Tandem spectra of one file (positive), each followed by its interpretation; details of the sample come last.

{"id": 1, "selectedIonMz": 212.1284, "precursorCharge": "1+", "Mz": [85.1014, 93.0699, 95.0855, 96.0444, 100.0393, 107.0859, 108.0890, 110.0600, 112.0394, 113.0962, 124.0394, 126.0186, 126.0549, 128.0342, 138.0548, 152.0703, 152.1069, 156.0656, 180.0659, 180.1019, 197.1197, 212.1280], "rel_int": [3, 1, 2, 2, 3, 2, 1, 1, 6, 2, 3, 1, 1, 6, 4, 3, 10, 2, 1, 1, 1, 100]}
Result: Fragments with one fitting formula: 156.0656 C7H10NO3+, 152.1069 C9H14NO+, 138.0548 C7H8NO2+, 128.0342 C5H6NO3+, 126.0549 C6H8NO2+, 126.0186 C5H4NO3+, 124.0394 C6H6NO2+, 113.0962 C7H13O+, 112.0394 C5H6NO2+, 110.0600 C6H8NO+, 107.0859 C8H11+, 100.0393 C4H6NO2+, 96.0444 C5H6NO+, 95.0855 C7H11+, 93.0699 C7H9+, 85.1014 C6H13+. Retention 6.2 min.

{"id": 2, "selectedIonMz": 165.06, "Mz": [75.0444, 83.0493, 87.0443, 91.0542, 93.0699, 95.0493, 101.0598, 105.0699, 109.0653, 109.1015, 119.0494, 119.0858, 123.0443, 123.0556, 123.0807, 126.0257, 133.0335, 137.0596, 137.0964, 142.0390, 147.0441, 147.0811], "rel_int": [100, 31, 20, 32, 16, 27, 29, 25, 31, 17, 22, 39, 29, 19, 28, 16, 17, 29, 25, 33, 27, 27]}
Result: Fragments with one fitting formula: 119.0858 C9H11+, 105.0699 C8H9+, 101.0598 C5H9O2+, 93.0699 C7H9+, 91.0542 C7H7+, 87.0443 C4H7O2+, 75.0444 C3H7O2+. Possible markers: 91.0542 (benzyl or tropylium). Retention 0.9 min.

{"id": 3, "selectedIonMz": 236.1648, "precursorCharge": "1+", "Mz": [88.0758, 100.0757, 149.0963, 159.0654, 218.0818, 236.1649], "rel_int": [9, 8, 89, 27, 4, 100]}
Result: Fragments with one fitting formula: 149.0963 C10H13O+, 100.0757 C5H10NO+, 88.0758 C4H10NO+. Retention 4.4 min.

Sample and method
Source given for the study: environmental samples
MS platform: Q Exactive
Material: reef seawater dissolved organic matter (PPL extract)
Extract: solid-phase extraction (PPL)
Setting: coral reef, Moorea
Project: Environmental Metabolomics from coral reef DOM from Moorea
